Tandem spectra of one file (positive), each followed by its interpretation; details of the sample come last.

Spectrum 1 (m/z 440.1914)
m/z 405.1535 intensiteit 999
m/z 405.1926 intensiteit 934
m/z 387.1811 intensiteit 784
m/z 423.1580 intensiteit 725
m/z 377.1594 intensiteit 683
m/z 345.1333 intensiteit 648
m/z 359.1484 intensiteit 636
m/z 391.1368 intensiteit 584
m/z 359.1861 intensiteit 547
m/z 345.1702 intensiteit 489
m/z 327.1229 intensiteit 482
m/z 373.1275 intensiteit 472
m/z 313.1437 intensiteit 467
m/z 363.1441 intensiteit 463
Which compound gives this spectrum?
Ion C21H30NO9+, likely [M+NH4]+ of C21H26O9; structure open. Elutes at 6.2 min.
Fragment ions: 377.1594 = C20H25O7+ | 373.1275 = C20H21O7+ | 363.1441 = C19H23O7+ | 359.1484 = C20H23O6+ | 345.1702 = C20H25O5+ | 345.1333 = C19H21O6+ | 327.1229 = C19H19O5+ | 313.1437 = C19H21O4+

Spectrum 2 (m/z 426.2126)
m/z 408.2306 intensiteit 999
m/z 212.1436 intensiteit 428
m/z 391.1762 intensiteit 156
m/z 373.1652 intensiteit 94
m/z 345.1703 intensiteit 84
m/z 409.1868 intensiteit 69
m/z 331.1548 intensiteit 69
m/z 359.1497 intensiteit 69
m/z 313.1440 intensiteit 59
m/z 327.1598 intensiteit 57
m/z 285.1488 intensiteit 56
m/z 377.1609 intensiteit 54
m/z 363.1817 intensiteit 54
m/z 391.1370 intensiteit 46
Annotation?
Composition C21H32NO8+; not identified further. Some main peaks are unassigned, so the spectrum may be mixed. Elutes at 6.3 min.

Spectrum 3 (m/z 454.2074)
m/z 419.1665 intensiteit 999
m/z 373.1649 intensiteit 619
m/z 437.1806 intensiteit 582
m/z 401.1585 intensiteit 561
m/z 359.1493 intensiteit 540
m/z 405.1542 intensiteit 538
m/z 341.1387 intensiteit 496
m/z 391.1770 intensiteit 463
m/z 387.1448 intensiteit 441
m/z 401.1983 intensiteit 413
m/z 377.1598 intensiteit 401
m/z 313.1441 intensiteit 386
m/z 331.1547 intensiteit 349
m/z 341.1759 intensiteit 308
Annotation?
Ion C22H32NO9+, likely [M+NH4]+ of C22H28O9; structure open. Elutes at 6.3 min.
Fragment ions: 437.1806 = C22H29O9+ | 405.1542 = C21H25O8+ | 387.1448 = C21H23O7+ | 377.1598 = C20H25O7+ | 373.1649 = C21H25O6+ | 359.1493 = C20H23O6+ | 341.1759 = C21H25O4+ | 341.1387 = C20H21O5+ | 331.1547 = C19H23O5+ | 313.1441 = C19H21O4+

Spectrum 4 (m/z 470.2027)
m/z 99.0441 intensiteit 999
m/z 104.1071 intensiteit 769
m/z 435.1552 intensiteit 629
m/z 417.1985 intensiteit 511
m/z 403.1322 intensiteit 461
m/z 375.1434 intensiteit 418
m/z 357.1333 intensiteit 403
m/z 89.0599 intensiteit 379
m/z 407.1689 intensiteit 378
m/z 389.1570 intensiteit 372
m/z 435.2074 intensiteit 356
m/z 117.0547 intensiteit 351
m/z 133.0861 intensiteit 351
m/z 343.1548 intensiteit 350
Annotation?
Ion formula probably C22H32NO10+. Elutes at 6.3 min.
Fragment ions: 417.1985 = C19H31NO9+• | 375.1434 = C20H23O7+ | 357.1333 = C20H21O6+ | 343.1548 = C20H23O5+ | 133.0861 = C6H13O3+ | 117.0547 = C5H9O3+ | 99.0441 = C5H7O2+ | 89.0599 = C4H9O2+

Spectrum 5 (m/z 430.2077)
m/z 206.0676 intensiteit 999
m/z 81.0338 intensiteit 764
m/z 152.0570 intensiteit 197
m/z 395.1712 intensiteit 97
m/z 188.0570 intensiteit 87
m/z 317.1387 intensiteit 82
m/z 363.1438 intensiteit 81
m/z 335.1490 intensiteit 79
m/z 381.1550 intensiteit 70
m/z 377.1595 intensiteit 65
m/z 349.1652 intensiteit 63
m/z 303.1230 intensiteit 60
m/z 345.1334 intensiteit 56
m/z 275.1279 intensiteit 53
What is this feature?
Composition C20H32NO9+; not identified further. This scan alone may not settle the call. Elutes at 6.3 min.

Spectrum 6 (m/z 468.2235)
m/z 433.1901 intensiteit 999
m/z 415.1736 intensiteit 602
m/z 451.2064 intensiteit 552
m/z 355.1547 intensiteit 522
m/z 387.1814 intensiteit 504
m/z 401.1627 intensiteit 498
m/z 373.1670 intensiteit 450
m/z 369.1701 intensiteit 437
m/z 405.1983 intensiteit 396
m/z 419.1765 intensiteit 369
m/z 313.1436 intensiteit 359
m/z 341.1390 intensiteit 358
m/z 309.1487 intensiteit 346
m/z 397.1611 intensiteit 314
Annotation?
Ion C23H34NO9+, likely [M+NH4]+ of C23H30O9; structure open. Elutes at 6.3 min.

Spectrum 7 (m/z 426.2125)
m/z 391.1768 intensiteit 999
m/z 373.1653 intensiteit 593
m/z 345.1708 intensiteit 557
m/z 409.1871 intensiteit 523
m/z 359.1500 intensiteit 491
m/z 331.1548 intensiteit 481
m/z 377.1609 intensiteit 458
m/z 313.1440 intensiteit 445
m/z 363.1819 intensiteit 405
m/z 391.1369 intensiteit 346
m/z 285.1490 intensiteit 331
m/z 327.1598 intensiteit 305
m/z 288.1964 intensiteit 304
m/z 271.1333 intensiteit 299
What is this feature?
Composition C21H32NO8+; not identified further. Elutes at 6.4 min.
Fragment ions: 409.1871 = C21H29O8+ | 377.1609 = C20H25O7+ | 373.1653 = C21H25O6+ | 359.1500 = C20H23O6+ | 345.1708 = C20H25O5+ | 331.1548 = C19H23O5+ | 327.1598 = C20H23O4+ | 313.1440 = C19H21O4+ | 288.1964 = C18H26NO2+ | 285.1490 = C18H21O3+

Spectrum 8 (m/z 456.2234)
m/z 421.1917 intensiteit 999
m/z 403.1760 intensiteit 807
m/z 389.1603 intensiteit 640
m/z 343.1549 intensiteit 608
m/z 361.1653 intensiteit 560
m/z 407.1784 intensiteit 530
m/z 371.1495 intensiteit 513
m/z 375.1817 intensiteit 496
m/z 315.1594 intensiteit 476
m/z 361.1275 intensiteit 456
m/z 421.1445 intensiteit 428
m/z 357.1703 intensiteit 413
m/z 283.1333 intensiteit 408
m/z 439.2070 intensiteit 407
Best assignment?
Ion C22H34NO9+, likely [M+NH4]+ of C22H30O9; structure open. Elutes at 6.4 min.
Fragment ions: 403.1760 = C22H27O7+ | 389.1603 = C21H25O7+ | 375.1817 = C21H27O6+ | 371.1495 = C21H23O6+ | 361.1653 = C20H25O6+ | 361.1275 = C19H21O7+ | 357.1703 = C21H25O5+ | 343.1549 = C20H23O5+ | 315.1594 = C19H23O4+

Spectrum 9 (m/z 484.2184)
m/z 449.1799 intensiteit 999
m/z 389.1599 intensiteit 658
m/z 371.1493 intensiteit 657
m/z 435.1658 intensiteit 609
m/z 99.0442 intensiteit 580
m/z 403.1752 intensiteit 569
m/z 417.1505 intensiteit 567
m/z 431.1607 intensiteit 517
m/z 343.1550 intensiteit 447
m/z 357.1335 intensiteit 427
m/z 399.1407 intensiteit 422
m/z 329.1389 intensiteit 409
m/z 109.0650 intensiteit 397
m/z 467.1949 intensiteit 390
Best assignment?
Ion C23H34NO10+, likely [M+NH4]+ of C23H30O10; structure open. This scan alone may not settle the call. Elutes at 6.4 min.
Fragment ions: 449.1799 = C23H29O9+ | 435.1658 = C22H27O9+ | 403.1752 = C22H27O7+ | 389.1599 = C21H25O7+ | 371.1493 = C21H23O6+ | 357.1335 = C20H21O6+ | 343.1550 = C20H23O5+ | 109.0650 = C7H9O+ | 99.0442 = C5H7O2+

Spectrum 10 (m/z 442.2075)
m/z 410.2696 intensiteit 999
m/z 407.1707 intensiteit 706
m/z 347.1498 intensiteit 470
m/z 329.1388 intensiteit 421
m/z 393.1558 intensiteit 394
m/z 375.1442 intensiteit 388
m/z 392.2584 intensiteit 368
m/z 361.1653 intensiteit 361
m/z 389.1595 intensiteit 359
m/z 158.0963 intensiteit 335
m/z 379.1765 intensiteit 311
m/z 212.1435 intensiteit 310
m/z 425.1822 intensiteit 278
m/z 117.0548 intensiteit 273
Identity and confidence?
Composition C21H32NO9+; not identified further. Elutes at 6.5 min.
Fragment ions: 425.1822 = C21H29O9+ | 407.1707 = C21H27O8+ | 393.1558 = C20H25O8+ | 389.1595 = C21H25O7+ | 379.1765 = C20H27O7+ | 375.1442 = C20H23O7+ | 361.1653 = C20H25O6+ | 347.1498 = C19H23O6+ | 329.1388 = C19H21O5+ | 212.1435 = C15H18N+ | 158.0963 = C11H12N+ | 117.0548 = C5H9O3+

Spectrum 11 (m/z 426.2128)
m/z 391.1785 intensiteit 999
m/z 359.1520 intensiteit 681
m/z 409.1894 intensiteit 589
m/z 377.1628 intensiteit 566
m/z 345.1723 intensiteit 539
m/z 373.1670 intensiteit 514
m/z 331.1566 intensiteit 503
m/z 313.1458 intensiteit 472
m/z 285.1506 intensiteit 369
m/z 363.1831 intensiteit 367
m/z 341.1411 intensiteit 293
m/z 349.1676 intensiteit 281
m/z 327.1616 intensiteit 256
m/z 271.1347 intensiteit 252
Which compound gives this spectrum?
Composition C21H32NO8+; not identified further. This scan alone may not settle the call. Elutes at 6.5 min.

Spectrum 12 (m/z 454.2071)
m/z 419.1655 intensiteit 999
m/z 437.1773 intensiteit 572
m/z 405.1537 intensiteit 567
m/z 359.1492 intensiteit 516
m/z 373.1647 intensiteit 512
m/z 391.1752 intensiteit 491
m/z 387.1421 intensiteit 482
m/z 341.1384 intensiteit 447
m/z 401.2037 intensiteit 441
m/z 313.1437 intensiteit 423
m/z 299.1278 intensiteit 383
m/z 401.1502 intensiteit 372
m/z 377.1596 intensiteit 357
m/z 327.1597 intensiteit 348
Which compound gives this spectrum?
Composition C22H32NO9+; not identified further. Elutes at 6.6 min.
Fragment ions: 405.1537 = C21H25O8+ | 401.2037 = C19H31NO8+• | 391.1752 = C21H27O7+ | 377.1596 = C20H25O7+ | 373.1647 = C21H25O6+ | 359.1492 = C20H23O6+ | 341.1384 = C20H21O5+ | 327.1597 = C20H23O4+ | 313.1437 = C19H21O4+

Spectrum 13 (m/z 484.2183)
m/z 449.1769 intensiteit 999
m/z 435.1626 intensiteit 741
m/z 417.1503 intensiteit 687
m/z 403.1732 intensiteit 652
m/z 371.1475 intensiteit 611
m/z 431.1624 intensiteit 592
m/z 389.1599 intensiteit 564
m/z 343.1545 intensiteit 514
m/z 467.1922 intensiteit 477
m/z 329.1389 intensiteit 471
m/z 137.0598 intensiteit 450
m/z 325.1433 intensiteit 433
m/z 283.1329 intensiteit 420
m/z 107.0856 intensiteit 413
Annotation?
Ion C23H34NO10+, likely [M+NH4]+ of C23H30O10; structure open. Elutes at 6.6 min.
Fragment ions: 467.1922 = C23H31O10+ | 389.1599 = C21H25O7+ | 343.1545 = C20H23O5+ | 325.1433 = C20H21O4+ | 137.0598 = C8H9O2+ | 107.0856 = C8H11+

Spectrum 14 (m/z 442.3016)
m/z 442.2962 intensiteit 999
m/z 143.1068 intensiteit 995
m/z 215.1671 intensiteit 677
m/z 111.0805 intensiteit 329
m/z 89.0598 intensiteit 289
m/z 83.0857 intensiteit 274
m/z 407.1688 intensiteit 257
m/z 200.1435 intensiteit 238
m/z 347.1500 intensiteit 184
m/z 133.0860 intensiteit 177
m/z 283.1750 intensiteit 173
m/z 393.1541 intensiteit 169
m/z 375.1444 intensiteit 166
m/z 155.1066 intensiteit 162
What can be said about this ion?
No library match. Candidate ion formulas, none certain: C20H44NO9+ 0.30. By mass alone: 155.1066 C9H15O2+, 143.1068 C8H15O2+, 133.0860 C6H13O3+, 111.0805 C7H11O+, 89.0598 C4H9O2+, 83.0857 C6H11+. Possible markers: 133.0860 (polyethylene glycol unit), 89.0598 (polyethylene glycol unit). Elutes at 6.6 min.

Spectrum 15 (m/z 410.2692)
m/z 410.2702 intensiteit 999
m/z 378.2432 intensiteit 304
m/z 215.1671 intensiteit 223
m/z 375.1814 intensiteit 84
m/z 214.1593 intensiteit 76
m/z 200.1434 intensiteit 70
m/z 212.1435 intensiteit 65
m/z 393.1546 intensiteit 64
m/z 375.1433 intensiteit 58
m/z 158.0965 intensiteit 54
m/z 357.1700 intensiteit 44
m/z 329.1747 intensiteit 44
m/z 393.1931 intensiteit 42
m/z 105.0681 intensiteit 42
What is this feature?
[M+H]+ of C26H35NO3; a weak lead is COC(=O)C=C1CCC2C3CC=C4C=C(N5CCCC5)CCC4(C)C3C(=O)CC12C or something close to it. Elutes at 6.7 min.
Fragment ions: 410.2702 = C26H36NO3+ (precursor) | 378.2432 = C25H32NO2+ | 215.1671 = C15H21N+• | 214.1593 = C15H20N+ | 212.1435 = C15H18N+ | 200.1434 = C14H18N+ | 158.0965 = C11H12N+
Ranked candidates for C26H35NO3 [M+H]+: COC(=O)C=C1CCC2C3CC=C4C=C(N5CCCC5)CCC4(C)C3C(=O)CC12C, p=0.16 | none of these, p=0.84

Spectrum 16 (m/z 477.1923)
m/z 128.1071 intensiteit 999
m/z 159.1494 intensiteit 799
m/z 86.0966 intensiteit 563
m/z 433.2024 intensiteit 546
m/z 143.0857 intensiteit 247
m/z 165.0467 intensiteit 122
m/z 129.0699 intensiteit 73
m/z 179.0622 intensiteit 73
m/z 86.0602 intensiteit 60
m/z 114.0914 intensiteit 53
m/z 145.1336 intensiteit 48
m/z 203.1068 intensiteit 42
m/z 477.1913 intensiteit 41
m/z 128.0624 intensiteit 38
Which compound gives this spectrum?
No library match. Candidate ion formulas, none certain: C22H35Cl2N2O5+ 0.16. Losses from the precursor: CO2 to 433.2024. By mass alone: 159.1494 C8H19N2O+, 143.0857 C11H11+, 129.0699 C10H9+, 128.1071 C7H14NO+, 114.0914 C6H12NO+, 86.0966 C5H12N+, 86.0602 C4H8NO+. Possible markers: 86.0966 (leucine or isoleucine immonium). Elutes at 6.7 min.

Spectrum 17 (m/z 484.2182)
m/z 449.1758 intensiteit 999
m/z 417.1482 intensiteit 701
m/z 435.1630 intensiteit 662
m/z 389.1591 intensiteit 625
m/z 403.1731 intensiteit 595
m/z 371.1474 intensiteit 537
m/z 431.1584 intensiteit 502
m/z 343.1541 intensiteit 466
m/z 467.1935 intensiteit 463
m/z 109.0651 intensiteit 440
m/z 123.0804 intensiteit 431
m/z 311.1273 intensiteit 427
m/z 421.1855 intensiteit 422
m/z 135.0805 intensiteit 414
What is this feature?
Ion formula probably C23H34NO10+. Elutes at 6.7 min.
Fragment ions: 421.1855 = C22H29O8+ | 389.1591 = C21H25O7+ | 343.1541 = C20H23O5+ | 135.0805 = C9H11O+ | 123.0804 = C8H11O+ | 109.0651 = C7H9O+

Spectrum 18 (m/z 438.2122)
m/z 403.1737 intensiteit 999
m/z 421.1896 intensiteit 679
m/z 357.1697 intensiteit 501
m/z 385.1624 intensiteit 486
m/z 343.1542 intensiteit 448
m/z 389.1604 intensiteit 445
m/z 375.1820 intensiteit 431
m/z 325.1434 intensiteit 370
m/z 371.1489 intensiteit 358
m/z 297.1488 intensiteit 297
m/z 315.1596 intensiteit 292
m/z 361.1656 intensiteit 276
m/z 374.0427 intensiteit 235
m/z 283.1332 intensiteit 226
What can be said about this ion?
Ion C22H32NO8+, likely [M+NH4]+ of C22H28O8; structure open. Elutes at 6.7 min.
Fragment ions: 389.1604 = C21H25O7+ | 371.1489 = C21H23O6+ | 361.1656 = C20H25O6+ | 357.1697 = C21H25O5+ | 343.1542 = C20H23O5+ | 325.1434 = C20H21O4+ | 315.1596 = C19H23O4+ | 297.1488 = C19H21O3+

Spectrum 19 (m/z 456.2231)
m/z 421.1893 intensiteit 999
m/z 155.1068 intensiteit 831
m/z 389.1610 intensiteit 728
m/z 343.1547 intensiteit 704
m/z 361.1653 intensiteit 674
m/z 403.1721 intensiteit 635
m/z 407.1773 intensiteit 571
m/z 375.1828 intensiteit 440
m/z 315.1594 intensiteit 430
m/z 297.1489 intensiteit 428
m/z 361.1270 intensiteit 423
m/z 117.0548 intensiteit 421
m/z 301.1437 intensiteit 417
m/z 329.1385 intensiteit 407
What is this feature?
Ion C22H34NO9+, likely [M+NH4]+ of C22H30O9; structure open. Elutes at 6.8 min.
Fragment ions: 389.1610 = C21H25O7+ | 361.1653 = C20H25O6+ | 343.1547 = C20H23O5+ | 329.1385 = C19H21O5+ | 315.1594 = C19H23O4+ | 297.1489 = C19H21O3+ | 155.1068 = C9H15O2+ | 117.0548 = C5H9O3+

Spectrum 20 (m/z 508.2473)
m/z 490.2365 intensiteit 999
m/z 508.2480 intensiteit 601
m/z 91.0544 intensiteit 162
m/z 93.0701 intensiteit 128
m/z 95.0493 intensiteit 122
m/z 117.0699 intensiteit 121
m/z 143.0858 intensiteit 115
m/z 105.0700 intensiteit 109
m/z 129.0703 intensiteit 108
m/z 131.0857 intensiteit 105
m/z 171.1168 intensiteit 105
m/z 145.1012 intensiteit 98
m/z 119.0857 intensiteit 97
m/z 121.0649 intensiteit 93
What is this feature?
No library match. Candidate ion formulas, none certain: C25H38N3O6S+ 0.16. Losses from the precursor: H2O to 490.2365. By mass alone: 171.1168 C13H15+, 145.1012 C11H13+, 143.0858 C11H11+, 131.0857 C10H11+, 129.0703 C10H9+, 121.0649 C8H9O+, 119.0857 C9H11+, 117.0699 C9H9+, 105.0700 C8H9+, 95.0493 C6H7O+, 93.0701 C7H9+, 91.0544 C7H7+. Possible markers: 91.0544 (benzyl or tropylium). Elutes at 6.8 min.

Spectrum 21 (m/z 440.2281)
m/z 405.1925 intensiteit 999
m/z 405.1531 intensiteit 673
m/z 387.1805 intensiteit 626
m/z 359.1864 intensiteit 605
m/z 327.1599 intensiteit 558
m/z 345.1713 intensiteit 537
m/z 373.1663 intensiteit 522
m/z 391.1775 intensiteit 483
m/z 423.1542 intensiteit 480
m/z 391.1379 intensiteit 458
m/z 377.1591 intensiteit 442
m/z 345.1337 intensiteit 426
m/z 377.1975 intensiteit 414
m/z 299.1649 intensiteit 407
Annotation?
Ion C22H34NO8+, likely [M+NH4]+ of C22H30O8; structure open. Elutes at 6.8 min.
Fragment ions: 387.1805 = C22H27O6+ | 377.1591 = C20H25O7+ | 359.1864 = C21H27O5+ | 345.1337 = C19H21O6+ | 327.1599 = C20H23O4+ | 299.1649 = C19H23O3+

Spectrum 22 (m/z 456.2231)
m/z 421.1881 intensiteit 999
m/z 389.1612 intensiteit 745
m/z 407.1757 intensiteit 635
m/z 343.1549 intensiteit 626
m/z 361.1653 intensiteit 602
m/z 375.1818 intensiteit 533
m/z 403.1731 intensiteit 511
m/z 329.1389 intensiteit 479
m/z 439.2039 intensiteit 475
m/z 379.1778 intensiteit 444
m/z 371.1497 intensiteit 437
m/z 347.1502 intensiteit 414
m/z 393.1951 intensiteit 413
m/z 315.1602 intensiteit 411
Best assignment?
Ion C22H34NO9+, likely [M+NH4]+ of C22H30O9; structure open. Elutes at 6.9 min.
Fragment ions: 371.1497 = C21H23O6+ | 361.1653 = C20H25O6+ | 347.1502 = C19H23O6+ | 343.1549 = C20H23O5+ | 329.1389 = C19H21O5+ | 315.1602 = C19H23O4+

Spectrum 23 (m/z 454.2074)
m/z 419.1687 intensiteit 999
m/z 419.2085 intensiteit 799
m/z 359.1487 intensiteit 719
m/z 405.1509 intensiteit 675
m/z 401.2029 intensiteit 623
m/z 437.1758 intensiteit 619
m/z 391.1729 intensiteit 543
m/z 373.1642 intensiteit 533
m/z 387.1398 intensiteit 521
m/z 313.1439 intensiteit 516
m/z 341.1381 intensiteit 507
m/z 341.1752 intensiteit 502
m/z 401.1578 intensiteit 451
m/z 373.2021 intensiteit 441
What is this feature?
Composition C22H32NO9+; not identified further. Elutes at 6.9 min.

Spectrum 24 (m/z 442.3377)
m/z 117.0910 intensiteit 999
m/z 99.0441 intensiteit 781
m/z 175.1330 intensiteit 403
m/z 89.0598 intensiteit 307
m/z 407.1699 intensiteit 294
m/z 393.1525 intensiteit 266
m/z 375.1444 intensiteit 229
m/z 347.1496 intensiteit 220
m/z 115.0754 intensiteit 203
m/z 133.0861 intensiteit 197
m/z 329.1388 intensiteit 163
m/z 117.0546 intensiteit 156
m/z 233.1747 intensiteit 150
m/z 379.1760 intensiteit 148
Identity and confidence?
Ion C21H48NO8+, likely [M+NH4]+ of C21H44O8; structure open. This scan alone may not settle the call. Elutes at 7.0 min.
Fragment ions: 233.1747 = C12H25O4+ | 175.1330 = C9H19O3+ | 133.0861 = C6H13O3+ | 117.0910 = C6H13O2+ | 117.0546 = C5H9O3+ | 115.0754 = C6H11O2+ | 99.0441 = C5H7O2+ | 89.0598 = C4H9O2+

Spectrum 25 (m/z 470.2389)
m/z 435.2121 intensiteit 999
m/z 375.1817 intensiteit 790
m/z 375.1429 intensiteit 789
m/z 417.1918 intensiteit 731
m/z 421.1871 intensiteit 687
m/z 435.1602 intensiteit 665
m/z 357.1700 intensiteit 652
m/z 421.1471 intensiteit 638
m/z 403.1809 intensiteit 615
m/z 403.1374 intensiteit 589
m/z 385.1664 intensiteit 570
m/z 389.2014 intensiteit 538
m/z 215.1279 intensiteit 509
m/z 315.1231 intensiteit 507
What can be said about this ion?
Ion C23H36NO9+, likely [M+NH4]+ of C23H32O9; structure open. Elutes at 7.0 min.

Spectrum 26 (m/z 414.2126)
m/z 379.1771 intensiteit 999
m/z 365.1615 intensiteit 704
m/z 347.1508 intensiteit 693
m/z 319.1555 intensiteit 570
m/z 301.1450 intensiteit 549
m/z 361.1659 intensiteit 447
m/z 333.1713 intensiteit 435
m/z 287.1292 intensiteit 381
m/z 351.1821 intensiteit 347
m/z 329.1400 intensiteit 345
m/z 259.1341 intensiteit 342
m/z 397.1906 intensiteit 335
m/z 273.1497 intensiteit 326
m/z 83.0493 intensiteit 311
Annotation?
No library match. Formula: undetermined. By mass alone: 83.0493 C5H7O+. Elutes at 7.0 min.

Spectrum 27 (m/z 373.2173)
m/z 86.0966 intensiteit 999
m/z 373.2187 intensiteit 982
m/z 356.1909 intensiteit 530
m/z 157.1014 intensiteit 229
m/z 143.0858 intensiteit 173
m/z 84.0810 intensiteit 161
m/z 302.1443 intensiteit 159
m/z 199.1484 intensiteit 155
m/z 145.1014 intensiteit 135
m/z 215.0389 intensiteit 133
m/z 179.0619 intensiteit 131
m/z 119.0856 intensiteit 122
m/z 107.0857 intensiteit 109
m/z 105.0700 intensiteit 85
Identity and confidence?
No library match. Formula: undetermined. Losses from the precursor: NH3 to 356.1909. By mass alone: 157.1014 C12H13+, 145.1014 C11H13+, 143.0858 C11H11+, 119.0856 C9H11+, 107.0857 C8H11+, 105.0700 C8H9+, 86.0966 C5H12N+, 84.0810 C5H10N+. Possible markers: 86.0966 (leucine or isoleucine immonium), 84.0810 (lysine or pipecolate immonium). Elutes at 7.1 min.

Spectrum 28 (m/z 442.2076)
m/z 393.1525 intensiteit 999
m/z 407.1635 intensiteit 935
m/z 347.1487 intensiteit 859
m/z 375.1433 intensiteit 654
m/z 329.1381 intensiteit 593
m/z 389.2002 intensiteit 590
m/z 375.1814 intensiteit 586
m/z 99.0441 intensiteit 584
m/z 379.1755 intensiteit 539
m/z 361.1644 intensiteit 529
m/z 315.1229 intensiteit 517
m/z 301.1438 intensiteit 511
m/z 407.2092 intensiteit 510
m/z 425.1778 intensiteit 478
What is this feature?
Ion C21H32NO9+, likely [M+NH4]+ of C21H28O9; structure open. Elutes at 7.2 min.
Fragment ions: 379.1755 = C20H27O7+ | 375.1433 = C20H23O7+ | 361.1644 = C20H25O6+ | 347.1487 = C19H23O6+ | 329.1381 = C19H21O5+ | 315.1229 = C18H19O5+ | 301.1438 = C18H21O4+ | 99.0441 = C5H7O2+

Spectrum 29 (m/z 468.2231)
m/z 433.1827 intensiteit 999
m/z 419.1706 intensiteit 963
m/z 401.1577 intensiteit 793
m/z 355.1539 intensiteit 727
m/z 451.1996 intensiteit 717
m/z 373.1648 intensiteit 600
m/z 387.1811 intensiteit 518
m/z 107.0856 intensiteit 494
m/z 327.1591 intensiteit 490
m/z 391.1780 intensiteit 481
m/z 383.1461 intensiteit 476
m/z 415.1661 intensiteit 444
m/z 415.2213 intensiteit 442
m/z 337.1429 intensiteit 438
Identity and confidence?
Composition C23H34NO9+; not identified further. Elutes at 7.2 min.
Fragment ions: 419.1706 = C22H27O8+ | 415.2213 = C20H33NO8+• | 387.1811 = C22H27O6+ | 373.1648 = C21H25O6+ | 355.1539 = C21H23O5+ | 337.1429 = C21H21O4+ | 327.1591 = C20H23O4+ | 107.0856 = C8H11+

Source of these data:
Source given for the study: Ocean Environmental Samples
Instrument: Q Exactive
Study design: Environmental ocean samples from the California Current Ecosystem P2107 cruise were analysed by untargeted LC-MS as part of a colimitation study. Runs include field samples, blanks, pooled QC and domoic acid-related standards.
Method: Q Exactive
Title: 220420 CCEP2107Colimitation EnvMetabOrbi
